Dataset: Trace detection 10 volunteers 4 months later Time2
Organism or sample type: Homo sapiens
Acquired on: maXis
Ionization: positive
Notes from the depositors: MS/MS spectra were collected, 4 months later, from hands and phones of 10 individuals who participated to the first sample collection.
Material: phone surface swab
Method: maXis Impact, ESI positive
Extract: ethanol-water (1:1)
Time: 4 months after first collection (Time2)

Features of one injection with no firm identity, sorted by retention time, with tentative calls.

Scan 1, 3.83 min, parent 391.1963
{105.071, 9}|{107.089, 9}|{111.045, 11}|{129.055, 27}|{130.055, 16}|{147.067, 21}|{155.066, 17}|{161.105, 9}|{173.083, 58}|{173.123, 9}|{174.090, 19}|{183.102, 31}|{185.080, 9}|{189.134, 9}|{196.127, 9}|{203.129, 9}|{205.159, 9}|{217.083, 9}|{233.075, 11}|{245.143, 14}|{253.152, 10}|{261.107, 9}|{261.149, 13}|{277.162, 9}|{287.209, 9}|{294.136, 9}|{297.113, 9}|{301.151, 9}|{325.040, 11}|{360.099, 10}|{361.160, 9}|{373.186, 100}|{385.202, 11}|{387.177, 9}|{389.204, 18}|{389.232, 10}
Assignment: Likely formula C18H30O9 ([M+H]+, ion C18H31O9+). A better scan would help confirm this.
Assigned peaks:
105.071 = C8H9+
111.045 = C6H7O2+
129.055 = C6H9O3+
173.083 = C8H13O4+
183.102 = C10H15O3+
185.080 = C9H13O4+
203.129 = C10H19O4+
205.159 = C14H21O+
261.149 = C16H21O3+
277.162 = C13H25O6+
301.151 = C11H25O9+
373.186 = C18H29O8+

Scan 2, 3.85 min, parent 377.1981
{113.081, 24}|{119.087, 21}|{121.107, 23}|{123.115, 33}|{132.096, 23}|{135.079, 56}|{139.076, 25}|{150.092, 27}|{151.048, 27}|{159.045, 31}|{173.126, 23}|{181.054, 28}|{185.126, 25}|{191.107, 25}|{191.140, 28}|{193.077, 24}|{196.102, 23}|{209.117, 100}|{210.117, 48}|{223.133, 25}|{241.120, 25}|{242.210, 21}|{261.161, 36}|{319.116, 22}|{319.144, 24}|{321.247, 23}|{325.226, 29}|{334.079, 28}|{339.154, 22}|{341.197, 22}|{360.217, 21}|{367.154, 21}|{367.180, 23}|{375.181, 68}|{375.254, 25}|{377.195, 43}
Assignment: Tentatively Bisphenol A bis(2,3-dihydroxypropyl) ether, CC(C)(c1ccc(OCC(O)CO)cc1)c1ccc(OCC(O)CO)cc1 or a related isomer (C21H28O6, [M+H]+).

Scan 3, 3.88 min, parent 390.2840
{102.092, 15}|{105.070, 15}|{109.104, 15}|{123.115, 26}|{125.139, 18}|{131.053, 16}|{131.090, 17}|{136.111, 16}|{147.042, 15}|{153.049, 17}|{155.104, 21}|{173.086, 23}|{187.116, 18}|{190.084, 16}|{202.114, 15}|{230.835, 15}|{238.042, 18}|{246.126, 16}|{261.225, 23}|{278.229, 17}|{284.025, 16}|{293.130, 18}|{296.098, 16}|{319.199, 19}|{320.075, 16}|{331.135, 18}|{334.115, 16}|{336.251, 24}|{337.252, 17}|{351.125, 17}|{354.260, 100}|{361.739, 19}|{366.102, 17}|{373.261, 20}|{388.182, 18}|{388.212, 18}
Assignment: Ion formula probably C20H40NO6+. A better scan would help confirm this. Much of the strong signal is not assigned to this ion.

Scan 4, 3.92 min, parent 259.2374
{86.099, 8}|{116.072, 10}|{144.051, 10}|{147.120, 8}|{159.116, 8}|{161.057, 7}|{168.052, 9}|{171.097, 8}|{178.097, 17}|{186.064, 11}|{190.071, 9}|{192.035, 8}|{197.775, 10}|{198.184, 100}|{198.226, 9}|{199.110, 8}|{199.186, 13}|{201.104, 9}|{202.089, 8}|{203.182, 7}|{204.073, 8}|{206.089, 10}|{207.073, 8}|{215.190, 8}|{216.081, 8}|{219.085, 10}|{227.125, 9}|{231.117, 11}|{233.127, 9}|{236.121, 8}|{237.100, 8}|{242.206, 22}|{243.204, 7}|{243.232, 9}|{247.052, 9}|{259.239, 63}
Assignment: Likely formula C14H30N2O2 ([M+H]+, ion C14H31N2O2+). A better scan would help confirm this.
Candidates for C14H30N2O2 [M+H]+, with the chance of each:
N-[2-(2-hydroxyethylamino)ethyl]decanamide, CCCCCCCCCC(=O)NCCNCCO (34%)
none of these (66%)
Assigned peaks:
116.072 = C5H10NO2+
198.184 = C12H24NO+
243.204 = C13H27N2O2+
259.239 = precursor

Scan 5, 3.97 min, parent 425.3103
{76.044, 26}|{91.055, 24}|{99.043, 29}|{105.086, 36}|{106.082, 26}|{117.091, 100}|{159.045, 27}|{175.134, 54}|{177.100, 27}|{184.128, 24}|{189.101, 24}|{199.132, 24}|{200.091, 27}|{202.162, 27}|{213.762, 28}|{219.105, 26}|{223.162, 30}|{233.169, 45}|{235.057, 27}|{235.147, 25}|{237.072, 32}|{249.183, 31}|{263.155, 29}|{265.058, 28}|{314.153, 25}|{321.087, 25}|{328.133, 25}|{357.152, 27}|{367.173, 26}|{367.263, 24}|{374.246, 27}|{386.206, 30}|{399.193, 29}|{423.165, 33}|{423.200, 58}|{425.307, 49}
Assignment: Tentatively PPG (7), CC(O)COC(C)COC(C)COC(C)COC(C)COC(C)COC(C)CO or a related isomer (C21H44O8, [M+H]+). Much of the strong signal is not assigned to this ion.

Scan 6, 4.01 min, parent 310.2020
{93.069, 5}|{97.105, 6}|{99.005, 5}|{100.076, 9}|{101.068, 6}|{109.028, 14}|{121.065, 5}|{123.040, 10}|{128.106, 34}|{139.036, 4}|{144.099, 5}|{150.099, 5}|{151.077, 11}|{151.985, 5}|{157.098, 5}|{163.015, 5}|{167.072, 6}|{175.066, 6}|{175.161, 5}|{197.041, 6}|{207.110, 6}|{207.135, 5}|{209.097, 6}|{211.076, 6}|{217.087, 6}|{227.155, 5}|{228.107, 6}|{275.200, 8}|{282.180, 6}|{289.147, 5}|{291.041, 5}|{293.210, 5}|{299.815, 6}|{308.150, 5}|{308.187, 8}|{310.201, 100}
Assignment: Ion formula probably C17H28NO4+.

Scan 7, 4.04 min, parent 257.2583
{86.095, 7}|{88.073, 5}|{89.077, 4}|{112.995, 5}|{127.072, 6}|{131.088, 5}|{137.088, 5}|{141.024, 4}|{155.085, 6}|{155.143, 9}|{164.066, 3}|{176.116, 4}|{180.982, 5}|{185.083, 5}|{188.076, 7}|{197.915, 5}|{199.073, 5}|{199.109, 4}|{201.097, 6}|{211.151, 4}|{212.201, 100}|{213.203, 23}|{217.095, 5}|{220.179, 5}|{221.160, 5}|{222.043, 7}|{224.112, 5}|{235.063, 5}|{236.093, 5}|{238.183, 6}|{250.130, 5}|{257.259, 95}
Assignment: Ion formula probably C15H33N2O+.
Candidates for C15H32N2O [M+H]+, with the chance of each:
pemerid, CN(C)CCCOC1CC(C)(C)N(C)C(C)(C)C1 (23%)
N-[3-(dimethylamino)propyl]decanamide, CCCCCCCCCC(=O)NCCCN(C)C (8%)
N-[3-(ethylamino)propyl]decanamide, CCCCCCCCCC(=O)NCCCNCC (7%)
N-[2-(dimethylamino)ethyl]undecanamide, CCCCCCCCCCC(=O)NCCN(C)C (6%)
none of these (56%)
Assigned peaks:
86.095 = C5H12N+
155.143 = C10H19O+
212.201 = C13H26NO+
257.259 = precursor

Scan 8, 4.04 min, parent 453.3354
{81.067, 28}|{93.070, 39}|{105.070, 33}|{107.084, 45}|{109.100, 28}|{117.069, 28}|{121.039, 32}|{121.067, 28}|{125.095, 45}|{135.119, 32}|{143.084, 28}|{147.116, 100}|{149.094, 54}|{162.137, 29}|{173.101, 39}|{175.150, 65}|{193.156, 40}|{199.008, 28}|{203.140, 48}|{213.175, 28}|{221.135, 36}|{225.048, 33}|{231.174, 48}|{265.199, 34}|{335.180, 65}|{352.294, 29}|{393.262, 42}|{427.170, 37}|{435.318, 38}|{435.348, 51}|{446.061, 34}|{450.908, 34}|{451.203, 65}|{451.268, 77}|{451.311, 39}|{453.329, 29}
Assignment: Ion formula probably C30H45O3+. Much of the strong signal is not assigned to this ion.

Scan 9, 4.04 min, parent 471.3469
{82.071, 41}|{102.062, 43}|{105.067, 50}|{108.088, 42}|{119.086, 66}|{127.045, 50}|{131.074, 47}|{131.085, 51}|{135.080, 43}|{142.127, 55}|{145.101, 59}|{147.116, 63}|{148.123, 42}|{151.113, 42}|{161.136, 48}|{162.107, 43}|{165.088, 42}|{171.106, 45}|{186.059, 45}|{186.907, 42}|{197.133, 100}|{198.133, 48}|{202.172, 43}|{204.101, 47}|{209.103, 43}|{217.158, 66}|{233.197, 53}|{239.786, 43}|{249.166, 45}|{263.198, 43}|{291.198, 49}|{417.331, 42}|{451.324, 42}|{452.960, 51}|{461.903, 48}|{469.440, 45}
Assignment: Ion formula C30H47O4+; adduct and structure open.

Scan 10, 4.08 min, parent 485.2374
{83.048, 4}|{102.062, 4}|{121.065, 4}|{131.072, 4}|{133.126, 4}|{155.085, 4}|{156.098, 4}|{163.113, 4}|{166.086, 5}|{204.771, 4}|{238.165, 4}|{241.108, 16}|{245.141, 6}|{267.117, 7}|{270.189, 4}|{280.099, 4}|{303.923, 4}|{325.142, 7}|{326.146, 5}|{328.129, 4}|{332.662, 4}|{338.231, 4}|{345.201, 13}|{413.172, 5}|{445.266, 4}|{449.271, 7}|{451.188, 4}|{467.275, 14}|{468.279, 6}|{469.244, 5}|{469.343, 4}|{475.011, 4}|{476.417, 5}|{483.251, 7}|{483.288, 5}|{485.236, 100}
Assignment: Ion formula probably C22H38NaO10+. This ion alone may not settle the call.

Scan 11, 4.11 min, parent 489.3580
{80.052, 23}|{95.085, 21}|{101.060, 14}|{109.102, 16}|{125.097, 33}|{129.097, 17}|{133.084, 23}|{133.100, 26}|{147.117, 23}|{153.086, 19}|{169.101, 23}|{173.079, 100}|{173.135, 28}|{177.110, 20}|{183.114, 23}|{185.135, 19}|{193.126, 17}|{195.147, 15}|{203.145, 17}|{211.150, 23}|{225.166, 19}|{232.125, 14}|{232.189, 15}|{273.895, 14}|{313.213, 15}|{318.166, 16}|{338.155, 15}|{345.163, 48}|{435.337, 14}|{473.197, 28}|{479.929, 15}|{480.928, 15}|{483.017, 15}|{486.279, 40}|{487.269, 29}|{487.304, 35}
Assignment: Ion formula probably C30H49O5+. This ion alone may not settle the call. Much of the strong signal is not assigned to this ion.

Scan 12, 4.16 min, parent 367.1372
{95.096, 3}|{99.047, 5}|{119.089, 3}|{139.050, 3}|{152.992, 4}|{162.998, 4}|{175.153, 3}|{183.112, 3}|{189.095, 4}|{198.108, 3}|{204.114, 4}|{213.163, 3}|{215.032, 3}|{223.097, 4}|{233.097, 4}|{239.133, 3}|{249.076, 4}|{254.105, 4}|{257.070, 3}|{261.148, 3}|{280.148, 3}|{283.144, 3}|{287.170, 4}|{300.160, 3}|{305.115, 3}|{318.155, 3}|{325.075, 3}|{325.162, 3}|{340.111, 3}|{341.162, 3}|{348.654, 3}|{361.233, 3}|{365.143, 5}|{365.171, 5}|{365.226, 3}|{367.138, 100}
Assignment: Ion formula probably C16H24NaO8+. This ion alone may not settle the call.

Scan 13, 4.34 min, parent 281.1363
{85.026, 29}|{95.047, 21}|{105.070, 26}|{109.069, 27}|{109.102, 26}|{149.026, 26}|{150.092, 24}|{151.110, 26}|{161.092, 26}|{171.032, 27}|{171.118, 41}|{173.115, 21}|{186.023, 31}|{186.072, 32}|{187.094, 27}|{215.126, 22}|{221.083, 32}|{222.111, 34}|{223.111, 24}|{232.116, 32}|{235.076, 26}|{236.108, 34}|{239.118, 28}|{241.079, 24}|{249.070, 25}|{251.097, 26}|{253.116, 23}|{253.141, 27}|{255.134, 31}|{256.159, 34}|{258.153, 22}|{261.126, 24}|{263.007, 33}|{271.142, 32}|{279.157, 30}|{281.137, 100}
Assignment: Ion formula C13H22NaO5+; adduct and structure open. This ion alone may not settle the call. Much of the strong signal is not assigned to this ion.

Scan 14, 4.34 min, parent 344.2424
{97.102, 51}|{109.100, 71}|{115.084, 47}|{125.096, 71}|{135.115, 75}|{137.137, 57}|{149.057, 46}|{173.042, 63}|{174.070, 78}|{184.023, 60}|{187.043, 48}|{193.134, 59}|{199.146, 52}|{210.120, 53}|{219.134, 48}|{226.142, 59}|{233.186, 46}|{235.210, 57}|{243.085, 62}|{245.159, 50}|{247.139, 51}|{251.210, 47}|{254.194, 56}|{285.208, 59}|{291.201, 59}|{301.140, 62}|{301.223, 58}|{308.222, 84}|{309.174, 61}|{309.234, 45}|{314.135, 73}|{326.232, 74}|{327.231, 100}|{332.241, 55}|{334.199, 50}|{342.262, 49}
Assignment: Ion formula probably C18H34NO5+.

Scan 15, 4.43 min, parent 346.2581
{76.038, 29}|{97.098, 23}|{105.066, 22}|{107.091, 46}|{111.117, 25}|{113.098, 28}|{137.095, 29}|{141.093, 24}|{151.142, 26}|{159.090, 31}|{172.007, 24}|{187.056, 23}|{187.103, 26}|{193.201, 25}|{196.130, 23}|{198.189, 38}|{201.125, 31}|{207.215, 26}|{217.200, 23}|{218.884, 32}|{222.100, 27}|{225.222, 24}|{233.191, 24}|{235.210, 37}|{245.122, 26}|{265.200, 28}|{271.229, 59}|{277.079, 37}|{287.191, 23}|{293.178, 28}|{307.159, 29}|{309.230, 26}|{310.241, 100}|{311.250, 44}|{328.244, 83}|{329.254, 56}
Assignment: Ion formula probably C18H36NO5+.

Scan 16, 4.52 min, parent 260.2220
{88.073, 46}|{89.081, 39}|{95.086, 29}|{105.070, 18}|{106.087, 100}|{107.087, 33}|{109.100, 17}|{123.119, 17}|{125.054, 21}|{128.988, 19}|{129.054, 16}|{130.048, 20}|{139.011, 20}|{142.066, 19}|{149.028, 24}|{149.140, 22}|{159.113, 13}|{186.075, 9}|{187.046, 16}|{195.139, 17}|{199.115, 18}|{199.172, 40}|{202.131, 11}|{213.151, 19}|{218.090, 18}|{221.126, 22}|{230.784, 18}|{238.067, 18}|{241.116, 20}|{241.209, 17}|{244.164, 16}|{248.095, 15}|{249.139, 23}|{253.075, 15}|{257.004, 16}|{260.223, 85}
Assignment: Ion formula probably C14H30NO3+. Much of the strong signal is not assigned to this ion.
